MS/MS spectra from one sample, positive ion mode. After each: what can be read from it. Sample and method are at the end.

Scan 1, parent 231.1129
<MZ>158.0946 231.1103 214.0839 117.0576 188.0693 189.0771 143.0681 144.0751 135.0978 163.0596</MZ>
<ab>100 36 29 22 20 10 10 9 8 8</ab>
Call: Composition C13H15N2O2+; not identified further. A better scan would help confirm this. tR 1.8 min.

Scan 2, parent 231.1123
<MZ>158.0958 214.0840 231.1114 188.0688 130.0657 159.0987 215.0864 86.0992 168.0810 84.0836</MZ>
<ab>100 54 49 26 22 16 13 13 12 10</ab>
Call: Likely Tetrahydroharman-3-carboxylic acid, CC1NC(C(=O)O)Cc2c1[nH]c1ccccc21 (C13H14N2O2, [M+H]+). A better scan would help confirm this. (p = 0.80). tR 1.8 min.
Ranked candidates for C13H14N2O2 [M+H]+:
- Tetrahydroharman-3-carboxylic acid, CC1NC(C(=O)O)Cc2c1[nH]c1ccccc21 0.80
- not listed 0.20
Fragment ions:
- 130.0657 C9H8N+ indolylmethyl (quinolinium)
- 158.0958 C11H12N+ (loss of C2H3NO2)
- 168.0810 C12H10N+ (loss of CH5NO2)
- 231.1114 precursor

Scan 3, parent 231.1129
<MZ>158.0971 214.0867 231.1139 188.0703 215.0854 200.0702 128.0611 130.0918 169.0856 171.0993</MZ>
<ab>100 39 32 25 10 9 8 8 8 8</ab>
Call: Likely formula C13H14N2O2 ([M+H]+, ion C13H15N2O2+). (p = 0.84). tR 1.8 min.
Ranked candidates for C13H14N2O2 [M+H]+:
- Tetrahydroharman-3-carboxylic acid, CC1NC(C(=O)O)Cc2c1[nH]c1ccccc21 0.44
- CC1Cc2c([nH]c3ccccc23)C(C(=O)O)N1 0.04
- not listed 0.52
Fragment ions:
- 158.0971 C11H12N+ (loss of C2H3NO2)
- 188.0703 C11H10NO2+ (loss of C2H5N)
- 200.0702 C12H10NO2+ (loss of CH5N)
- 214.0867 C13H12NO2+ (loss of NH3)
- 231.1139 precursor

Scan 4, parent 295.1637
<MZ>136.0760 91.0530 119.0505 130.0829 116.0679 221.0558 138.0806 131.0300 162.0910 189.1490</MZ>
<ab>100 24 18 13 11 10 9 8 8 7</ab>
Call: Likely formula C15H22N2O4 ([M+H]+, ion C15H23N2O4+). (p = 0.88). tR 1.8 min.
Fragment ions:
- 91.0530 C7H7+
- 136.0760 C8H10NO+ (loss of C7H13NO3)
- 162.0910 C10H12NO+ (loss of C5H11NO3)

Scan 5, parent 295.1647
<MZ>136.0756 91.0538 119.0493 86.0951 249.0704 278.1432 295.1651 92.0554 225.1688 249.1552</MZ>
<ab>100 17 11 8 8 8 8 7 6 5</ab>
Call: [M+H]+ of C15H22N2O4; a weak lead is H-Tyr-Leu-OH, CC(C)CC(NC(=O)C(N)Cc1ccc(O)cc1)C(=O)O or something close to it. Class: Carboxylic acids and derivatives. (p = 0.58). tR 1.9 min.
Ranked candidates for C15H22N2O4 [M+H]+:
- H-Tyr-Leu-OH, CC(C)CC(NC(=O)C(N)Cc1ccc(O)cc1)C(=O)O 0.21
- CCCCC(NC(=O)C(N)Cc1ccc(O)cc1)C(=O)O 0.08
- H-Tyr-Ile-OH, CCC(C)C(NC(=O)C(N)Cc1ccc(O)cc1)C(=O)O 0.06
- not listed 0.65
Fragment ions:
- 91.0538 C7H7+
- 119.0493 C8H7O+ (loss of C7H16N2O3)
- 136.0756 C8H10NO+ (loss of C7H13NO3)
- 295.1651 precursor

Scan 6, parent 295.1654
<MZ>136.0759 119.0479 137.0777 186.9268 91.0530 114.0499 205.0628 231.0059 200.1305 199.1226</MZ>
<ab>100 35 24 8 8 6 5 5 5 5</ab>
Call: [M+H]+ of C15H22N2O4; probably H-Tyr-Leu-OH, CC(C)CC(NC(=O)C(N)Cc1ccc(O)cc1)C(=O)O or a near isomer. (p = 0.88). tR 1.9 min.
Ranked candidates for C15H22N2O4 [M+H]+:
- H-Tyr-Leu-OH, CC(C)CC(NC(=O)C(N)Cc1ccc(O)cc1)C(=O)O 0.38
- H-Tyr-Ile-OH, CCC(C)C(NC(=O)C(N)Cc1ccc(O)cc1)C(=O)O 0.09
- not listed 0.53
Fragment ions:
- 91.0530 C7H7+
- 119.0479 C8H7O+ (loss of C7H16N2O3)
- 136.0759 C8H10NO+ (loss of C7H13NO3)
- 199.1226 C13H15N2+ (loss of C2H8O4)

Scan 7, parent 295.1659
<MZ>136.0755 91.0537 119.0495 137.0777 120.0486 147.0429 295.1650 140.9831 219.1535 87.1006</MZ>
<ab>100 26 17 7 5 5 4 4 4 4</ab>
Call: Likely formula C15H22N2O4 ([M+H]+, ion C15H23N2O4+). A better scan would help confirm this. (p = 0.88). tR 1.9 min.
Fragment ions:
- 91.0537 C7H7+
- 119.0495 C8H7O+ (loss of C7H16N2O3)
- 136.0755 C8H10NO+ (loss of C7H13NO3)
- 147.0429 C9H7O2+ (loss of C6H16N2O2)
- 295.1650 precursor

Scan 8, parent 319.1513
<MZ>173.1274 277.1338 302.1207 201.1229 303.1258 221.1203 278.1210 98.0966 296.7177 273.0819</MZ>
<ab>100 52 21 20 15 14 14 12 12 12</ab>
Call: Fragments with one fitting formula: 98.0966 C6H12N+. Formula: undetermined. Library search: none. tR 1.9 min.

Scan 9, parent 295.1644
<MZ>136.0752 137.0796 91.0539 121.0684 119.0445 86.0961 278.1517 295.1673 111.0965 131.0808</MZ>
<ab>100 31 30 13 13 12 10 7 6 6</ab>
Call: [M+H]+ of C15H22N2O4; probably H-Tyr-Leu-OH, CC(C)CC(NC(=O)C(N)Cc1ccc(O)cc1)C(=O)O or a near isomer. (p = 0.90). tR 1.9 min.
Ranked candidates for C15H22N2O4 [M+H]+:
- H-Tyr-Leu-OH, CC(C)CC(NC(=O)C(N)Cc1ccc(O)cc1)C(=O)O 0.38
- H-Tyr-Ile-OH, CCC(C)C(NC(=O)C(N)Cc1ccc(O)cc1)C(=O)O 0.09
- not listed 0.53
Fragment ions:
- 86.0961 C5H12N+
- 91.0539 C7H7+
- 119.0445 C3H7N2O3+ (loss of C12H16O)
- 131.0808 C5H11N2O2+ (loss of C10H12O2)
- 136.0752 C8H10NO+ (loss of C7H13NO3)
- 295.1673 precursor

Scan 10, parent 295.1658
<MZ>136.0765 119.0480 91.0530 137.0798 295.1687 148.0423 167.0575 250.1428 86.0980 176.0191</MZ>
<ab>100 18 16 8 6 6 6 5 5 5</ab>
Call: Composition C15H23N2O4+; not identified further. A better scan would help confirm this. tR 1.9 min.

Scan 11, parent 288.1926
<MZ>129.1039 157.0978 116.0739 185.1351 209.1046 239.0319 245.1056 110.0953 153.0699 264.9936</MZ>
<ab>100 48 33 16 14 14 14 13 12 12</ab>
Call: Composition C13H26N3O4+; not identified further. A better scan would help confirm this. Some main peaks are unassigned, so the spectrum may be mixed. tR 2.0 min.

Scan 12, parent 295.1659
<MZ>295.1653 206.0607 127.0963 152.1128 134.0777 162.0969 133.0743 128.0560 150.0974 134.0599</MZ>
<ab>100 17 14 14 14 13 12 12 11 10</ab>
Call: Best ion formula, uncertain: C15H23N2O4+. A better scan would help confirm this. tR 2.0 min.

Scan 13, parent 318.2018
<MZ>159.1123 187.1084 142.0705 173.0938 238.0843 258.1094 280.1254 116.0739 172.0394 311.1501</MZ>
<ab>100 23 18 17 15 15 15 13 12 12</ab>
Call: Best ion formula, uncertain: C14H28N3O5+. A better scan would help confirm this. tR 2.0 min.

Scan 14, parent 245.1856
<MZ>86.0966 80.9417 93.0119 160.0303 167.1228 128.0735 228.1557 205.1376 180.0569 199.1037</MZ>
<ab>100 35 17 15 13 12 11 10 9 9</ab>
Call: Best ion formula, uncertain: C12H25N2O3+. tR 2.1 min.

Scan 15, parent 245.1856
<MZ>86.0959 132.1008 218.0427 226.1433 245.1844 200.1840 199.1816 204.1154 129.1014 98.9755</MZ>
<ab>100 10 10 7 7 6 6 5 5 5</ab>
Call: [M+H]+ of C12H24N2O3; a weak lead is Leucylleucine, CC(C)CC(N)C(=O)NC(CC(C)C)C(=O)O or something close to it. Class: Carboxylic acids and derivatives. A better scan would help confirm this. (p = 0.51). tR 2.1 min.
Ranked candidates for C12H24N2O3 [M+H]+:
- Leucylleucine, CC(C)CC(N)C(=O)NC(CC(C)C)C(=O)O 0.20
- H-Leu-Ile-OH, CCC(C)C(NC(=O)C(N)CC(C)C)C(=O)O 0.09
- H-Ile-Leu-OH, CCC(C)C(N)C(=O)NC(CC(C)C)C(=O)O 0.04
- not listed 0.67
Fragment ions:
- 86.0959 C5H12N+ (loss of C7H13NO3)
- 129.1014 C6H13N2O+ (loss of C6H12O2)
- 132.1008 C6H14NO2+ (loss of C6H11NO)
- 245.1844 precursor

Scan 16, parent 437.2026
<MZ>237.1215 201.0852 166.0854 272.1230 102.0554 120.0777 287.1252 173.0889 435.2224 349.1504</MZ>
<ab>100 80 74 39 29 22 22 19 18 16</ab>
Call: Best ion formula, uncertain: C20H29N4O7+. (p = 0.58). tR 2.1 min.
Fragment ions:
- 102.0554 C4H8NO2+
- 166.0854 C9H12NO2+
- 201.0852 C8H13N2O4+
- 237.1215 C12H17N2O3+
- 272.1230 C11H18N3O5+ (loss of C9H11NO2)
- 287.1252 C15H17N3O3+•
- 349.1504 C16H21N4O5+ (loss of C4H8O2)

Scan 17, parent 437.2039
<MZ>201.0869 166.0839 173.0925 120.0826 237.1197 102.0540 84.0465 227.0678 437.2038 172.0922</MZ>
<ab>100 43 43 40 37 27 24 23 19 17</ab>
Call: Best ion formula, uncertain: C20H29N4O7+. A better scan would help confirm this. (p = 0.78). tR 2.1 min.
Fragment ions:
- 102.0540 C4H8NO2+
- 173.0925 C7H13N2O3+
- 201.0869 C8H13N2O4+
- 227.0678 C12H9N3O2+•
- 237.1197 C7H17N4O5+
- 437.2038 precursor

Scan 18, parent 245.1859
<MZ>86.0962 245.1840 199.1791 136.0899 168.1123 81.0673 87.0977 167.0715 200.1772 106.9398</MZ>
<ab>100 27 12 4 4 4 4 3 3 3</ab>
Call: Likely formula C12H24N2O3 ([M+H]+, ion C12H25N2O3+). A better scan would help confirm this. (p = 0.90). tR 2.1 min.
Ranked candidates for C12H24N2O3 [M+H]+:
- Leucylleucine, CC(C)CC(N)C(=O)NC(CC(C)C)C(=O)O 0.25
- H-Leu-Ile-OH, CCC(C)C(NC(=O)C(N)CC(C)C)C(=O)O 0.11
- Isoleucylisoleucine, CCC(C)C(N)C(=O)NC(C(=O)O)C(C)CC 0.05
- H-Ile-Leu-OH, CCC(C)C(N)C(=O)NC(CC(C)C)C(=O)O 0.04
- not listed 0.55
Fragment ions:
- 86.0962 C5H12N+ (loss of C7H13NO3)
- 199.1791 C11H23N2O+ (loss of CH2O2)
- 245.1840 precursor

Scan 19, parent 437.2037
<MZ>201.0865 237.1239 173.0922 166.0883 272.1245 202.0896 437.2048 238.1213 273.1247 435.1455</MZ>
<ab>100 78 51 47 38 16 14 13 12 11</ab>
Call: Best ion formula, uncertain: C20H29N4O7+. (p = 0.58). tR 2.1 min.
Ranked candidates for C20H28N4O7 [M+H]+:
- CC(N)C(=O)NC(CCC(=O)O)C(=O)NC(C)C(=O)NC(Cc1ccccc1)C(=O)O (in silico) 0.10
- not listed 0.90
Fragment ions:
- 173.0922 C7H13N2O3+
- 201.0865 C8H13N2O4+
- 237.1239 C12H17N2O3+
- 238.1213 C16H16NO+ (loss of C4H13N3O6)
- 272.1245 C11H18N3O5+ (loss of C9H11NO2)
- 273.1247 C18H15N3+•
- 437.2048 precursor

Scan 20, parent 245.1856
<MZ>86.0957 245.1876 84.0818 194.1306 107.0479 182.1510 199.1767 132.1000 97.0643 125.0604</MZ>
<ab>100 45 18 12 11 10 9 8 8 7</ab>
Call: [M+H]+ of C12H24N2O3; a weak lead is Leucylleucine, CC(C)CC(N)C(=O)NC(CC(C)C)C(=O)O or something close to it. (p = 0.55). tR 2.1 min.
Ranked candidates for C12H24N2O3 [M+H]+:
- Leucylleucine, CC(C)CC(N)C(=O)NC(CC(C)C)C(=O)O 0.23
- H-Leu-Ile-OH, CCC(C)C(NC(=O)C(N)CC(C)C)C(=O)O 0.10
- H-Ile-Leu-OH, CCC(C)C(N)C(=O)NC(CC(C)C)C(=O)O 0.04
- not listed 0.63
Fragment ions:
- 86.0957 C5H12N+ (loss of C7H13NO3)
- 97.0643 C6H9O+ (loss of C6H16N2O2)
- 107.0479 C7H7O+ (loss of C5H18N2O2)
- 125.0604 C7H9O2+ (loss of C5H16N2O)
- 194.1306 C12H18O2+•
- 245.1876 precursor

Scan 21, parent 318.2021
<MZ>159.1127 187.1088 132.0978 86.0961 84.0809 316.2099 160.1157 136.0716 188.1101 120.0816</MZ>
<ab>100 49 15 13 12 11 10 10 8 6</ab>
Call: Likely formula C14H27N3O5 ([M+H]+, ion C14H28N3O5+). A better scan would help confirm this. (p = 0.74). tR 2.2 min.
Ranked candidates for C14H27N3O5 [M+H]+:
- Ser-Val-Ile, CCC(C)C(NC(=O)C(NC(=O)C(N)CO)C(C)C)C(=O)O 0.16
- Ser-Ile-Val, CCC(C)C(NC(=O)C(N)CO)C(=O)NC(C(=O)O)C(C)C 0.09
- Ser-Leu-Val, CC(C)CC(NC(=O)C(N)CO)C(=O)NC(C(=O)O)C(C)C 0.08
- Ser-Val-Leu, CC(C)CC(NC(=O)C(NC(=O)C(N)CO)C(C)C)C(=O)O 0.06
- Leu-Ser-Val, CC(C)CC(N)C(=O)NC(CO)C(=O)NC(C(=O)O)C(C)C 0.06
- not listed 0.55
Fragment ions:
- 84.0809 C5H10N+
- 86.0961 C5H12N+
- 136.0716 C3H10N3O3+ (loss of C11H18O2)
- 159.1127 C7H15N2O2+ (loss of C7H13NO3)
- 187.1088 C11H13N3+•

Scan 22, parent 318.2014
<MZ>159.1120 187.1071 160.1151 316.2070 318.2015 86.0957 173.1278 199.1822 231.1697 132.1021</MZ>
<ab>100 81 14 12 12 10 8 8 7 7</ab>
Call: Likely formula C14H27N3O5 ([M+H]+, ion C14H28N3O5+). (p = 0.95). tR 2.2 min.
Ranked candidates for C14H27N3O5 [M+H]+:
- Ser-Val-Leu, CC(C)CC(NC(=O)C(NC(=O)C(N)CO)C(C)C)C(=O)O 0.25
- Ser-Val-Ile, CCC(C)C(NC(=O)C(NC(=O)C(N)CO)C(C)C)C(=O)O 0.12
- not listed 0.63
Fragment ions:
- 86.0957 C5H12N+
- 132.1021 C6H14NO2+ (loss of C8H14N2O3)
- 159.1120 C7H15N2O2+ (loss of C7H13NO3)
- 173.1278 C8H17N2O2+ (loss of C6H11NO3)
- 187.1071 C8H15N2O3+ (loss of C6H13NO2)
- 231.1697 C11H23N2O3+ (loss of C3H5NO2)
- 318.2015 precursor

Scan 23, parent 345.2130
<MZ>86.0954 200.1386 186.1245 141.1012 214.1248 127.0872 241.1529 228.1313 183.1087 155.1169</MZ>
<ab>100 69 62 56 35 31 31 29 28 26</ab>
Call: Best ion formula, uncertain: C15H29N4O5+. A better scan would help confirm this. (p = 0.75). tR 2.2 min.
Ranked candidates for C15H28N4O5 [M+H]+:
- Asn-Ile-Val, CCC(C)C(NC(=O)C(N)CC(N)=O)C(=O)NC(C(=O)O)C(C)C 0.04
- Val-Asn-Ile, CCC(C)C(NC(=O)C(CC(N)=O)NC(=O)C(N)C(C)C)C(=O)O 0.04
- COC(=O)C(C)(C)NC(=O)C(CC(C)C)NC(=O)CNC(=O)CN 0.03
- Asn-Val-Ile, CCC(C)C(NC(=O)C(NC(=O)C(N)CC(N)=O)C(C)C)C(=O)O 0.03
- not listed 0.86
Fragment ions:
- 86.0954 C5H12N+
- 127.0872 C6H11N2O+
- 141.1012 C7H13N2O+
- 155.1169 C8H15N2O+ (loss of C7H14N2O4)
- 183.1087 C4H15N4O4+ (loss of C11H14O)
- 200.1386 C9H18N3O2+ (loss of C6H11NO3)
- 241.1529 C12H21N2O3+ (loss of C3H8N2O2)

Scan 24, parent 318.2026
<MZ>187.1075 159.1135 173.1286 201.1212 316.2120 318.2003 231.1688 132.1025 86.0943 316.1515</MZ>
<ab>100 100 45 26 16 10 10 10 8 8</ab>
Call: Likely formula C14H27N3O5 ([M+H]+, ion C14H28N3O5+). A better scan would help confirm this. (p = 0.71). tR 2.2 min.
Ranked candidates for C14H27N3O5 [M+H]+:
- Ser-Ile-Val, CCC(C)C(NC(=O)C(N)CO)C(=O)NC(C(=O)O)C(C)C 0.14
- Ser-Leu-Val, CC(C)CC(NC(=O)C(N)CO)C(=O)NC(C(=O)O)C(C)C 0.09
- Ser-Val-Ile, CCC(C)C(NC(=O)C(NC(=O)C(N)CO)C(C)C)C(=O)O 0.07
- Leu-Ser-Val, CC(C)CC(N)C(=O)NC(CO)C(=O)NC(C(=O)O)C(C)C 0.06
- Ile-Ser-Val, CCC(C)C(N)C(=O)NC(CO)C(=O)NC(C(=O)O)C(C)C 0.03
- not listed 0.61
Fragment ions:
- 132.1025 C6H14NO2+ (loss of C8H14N2O3)
- 159.1135 C7H15N2O2+ (loss of C7H13NO3)
- 173.1286 C8H17N2O2+ (loss of C6H11NO3)
- 187.1075 C8H15N2O3+ (loss of C6H13NO2)
- 231.1688 C11H23N2O3+ (loss of C3H5NO2)
- 318.2003 precursor

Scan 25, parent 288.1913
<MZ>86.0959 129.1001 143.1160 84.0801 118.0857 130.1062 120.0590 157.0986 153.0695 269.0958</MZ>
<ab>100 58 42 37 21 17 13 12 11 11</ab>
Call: Best ion formula, uncertain: C13H26N3O4+. (p = 0.53). tR 2.2 min.
Ranked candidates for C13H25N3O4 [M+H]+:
- Gly-Ile-Val, CCC(C)C(NC(=O)CN)C(=O)NC(C(=O)O)C(C)C 0.12
- Val-Gly-Ile, CCC(C)C(NC(=O)CNC(=O)C(N)C(C)C)C(=O)O 0.05
- Gly-Val-Leu, CC(C)CC(NC(=O)C(NC(=O)CN)C(C)C)C(=O)O 0.05
- Gly-Leu-Val, CC(C)CC(NC(=O)CN)C(=O)NC(C(=O)O)C(C)C 0.04
- not listed 0.74
Fragment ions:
- 84.0801 C5H10N+
- 86.0959 C5H12N+
- 118.0857 C5H12NO2+ (loss of C8H14N2O2)
- 153.0695 C12H9+ (loss of CH17N3O4)

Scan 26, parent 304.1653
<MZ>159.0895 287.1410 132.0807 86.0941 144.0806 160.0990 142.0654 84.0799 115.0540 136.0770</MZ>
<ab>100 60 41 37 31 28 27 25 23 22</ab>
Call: Likely formula C16H21N3O3 ([M+H]+, ion C16H22N3O3+). tR 2.3 min.

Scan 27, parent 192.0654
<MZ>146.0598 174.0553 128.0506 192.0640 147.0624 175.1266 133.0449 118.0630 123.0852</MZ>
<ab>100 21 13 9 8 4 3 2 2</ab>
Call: [M+H]+ of C10H9NO3; best candidate, uncertain: (2-oxo-2,3-dihydro-1H-indol-3-yl)acetic acid, O=C(O)CC1C(O)=Nc2ccccc21. A better scan would help confirm this. (p = 0.57). tR 2.3 min.
Ranked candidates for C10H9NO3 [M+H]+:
- (2-oxo-2,3-dihydro-1H-indol-3-yl)acetic acid, O=C(O)CC1C(O)=Nc2ccccc21 0.57
- 5-hydroxyindole-3-acetic acid, O=C(O)Cc1c[nH]c2ccc(O)cc12 0.04
- not listed 0.39
Fragment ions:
- 146.0598 C9H8NO+ (loss of CH2O2)
- 174.0553 C10H8NO2+ (loss of H2O)
- 192.0640 precursor

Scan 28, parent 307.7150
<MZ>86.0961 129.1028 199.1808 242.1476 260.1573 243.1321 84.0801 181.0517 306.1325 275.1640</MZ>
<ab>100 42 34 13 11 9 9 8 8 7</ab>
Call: Fragments with one fitting formula: 86.0961 C5H12N+, 84.0801 C5H10N+. Formula: undetermined. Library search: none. tR 2.4 min.

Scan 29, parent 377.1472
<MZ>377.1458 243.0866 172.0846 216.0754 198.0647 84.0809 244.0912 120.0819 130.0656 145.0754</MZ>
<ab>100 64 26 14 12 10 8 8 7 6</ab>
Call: [M+H]+ of C17H20N4O6; best candidate, uncertain: Riboflavin, Cc1cc2nc3c(=O)[nH]c(=O)nc-3n(CC(O)C(O)C(O)CO)c2cc1C. A better scan would help confirm this. (p = 0.50). tR 2.4 min.
Ranked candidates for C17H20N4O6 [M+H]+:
- Riboflavin, Cc1cc2nc3c(=O)[nH]c(=O)nc-3n(CC(O)C(O)C(O)CO)c2cc1C 0.50
- Cc1ccc2c(nc3c(=O)[nH]c(=O)nc-3n2CC(O)C(O)C(O)CO)c1C 0.05
- not listed 0.45
Fragment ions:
- 84.0809 C5H10N+
- 130.0656 C9H8N+
- 145.0754 C9H9N2+
- 198.0647 C11H8N3O+ (loss of C6H13NO5)
- 216.0754 C11H10N3O2+ (loss of C6H11NO4)
- 377.1458 precursor

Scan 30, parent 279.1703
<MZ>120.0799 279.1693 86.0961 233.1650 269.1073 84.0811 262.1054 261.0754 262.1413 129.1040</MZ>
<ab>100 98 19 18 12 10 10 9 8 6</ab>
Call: Likely formula C15H22N2O3 ([M+H]+, ion C15H23N2O3+). Class: Carboxylic acids and derivatives. (p = 0.89). tR 2.4 min.
Fragment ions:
- 84.0811 C5H10N+ (loss of C10H13NO3)
- 86.0961 C5H12N+ (loss of C10H11NO3)
- 120.0799 C8H10N+ (loss of C7H13NO3)
- 233.1650 C14H21N2O+ (loss of CH2O2)
- 279.1693 precursor

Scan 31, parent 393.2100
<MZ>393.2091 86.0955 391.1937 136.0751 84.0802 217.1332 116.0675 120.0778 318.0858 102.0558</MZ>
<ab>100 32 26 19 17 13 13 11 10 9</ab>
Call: Fragments with one fitting formula: 102.0558 C4H8NO2+, 86.0955 C5H12N+, 84.0802 C5H10N+. Formula: undetermined. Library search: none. tR 2.4 min.

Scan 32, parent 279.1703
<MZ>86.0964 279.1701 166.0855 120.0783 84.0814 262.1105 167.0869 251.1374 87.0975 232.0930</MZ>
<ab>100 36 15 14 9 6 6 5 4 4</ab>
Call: [M+H]+ of C15H22N2O3; a weak lead is H-Leu-Phe-OH, CC(C)CC(N)C(=O)NC(Cc1ccccc1)C(=O)O or something close to it. (p = 0.55). tR 2.4 min.
Ranked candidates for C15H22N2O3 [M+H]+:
- H-Leu-Phe-OH, CC(C)CC(N)C(=O)NC(Cc1ccccc1)C(=O)O 0.07
- H-Ile-Phe, CCC(C)C(N)C(=O)NC(Cc1ccccc1)C(=O)O 0.07
- not listed 0.86
Fragment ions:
- 84.0814 C5H10N+ (loss of C10H13NO3)
- 86.0964 C5H12N+ (loss of C10H11NO3)
- 166.0855 C9H12NO2+ (loss of C6H11NO)
- 251.1374 C13H19N2O3+ (loss of C2H4)
- 279.1701 precursor

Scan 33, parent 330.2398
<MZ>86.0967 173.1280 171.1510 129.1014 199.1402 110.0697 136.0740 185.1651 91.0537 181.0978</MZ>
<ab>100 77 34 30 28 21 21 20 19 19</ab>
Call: Best ion formula, uncertain: C16H32N3O4+. A better scan would help confirm this. tR 2.4 min.

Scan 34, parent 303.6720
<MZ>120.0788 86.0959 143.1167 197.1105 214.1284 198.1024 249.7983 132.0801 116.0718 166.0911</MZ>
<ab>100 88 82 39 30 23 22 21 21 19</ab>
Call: Fragments with one fitting formula: 86.0959 C5H12N+. Formula: undetermined. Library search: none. tR 2.4 min.

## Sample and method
Source: Homo sapiens
MS platform: maXis
Study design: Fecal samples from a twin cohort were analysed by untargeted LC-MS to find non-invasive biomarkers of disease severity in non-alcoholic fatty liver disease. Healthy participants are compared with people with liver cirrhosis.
Extract: methanol-water (1:1)
Clinical group: healthy
Material: feces
Method: reverse phase C18, ESI positive, maXis II
Data set: twin study
Tags: fecal, NAFLD, twins
Repository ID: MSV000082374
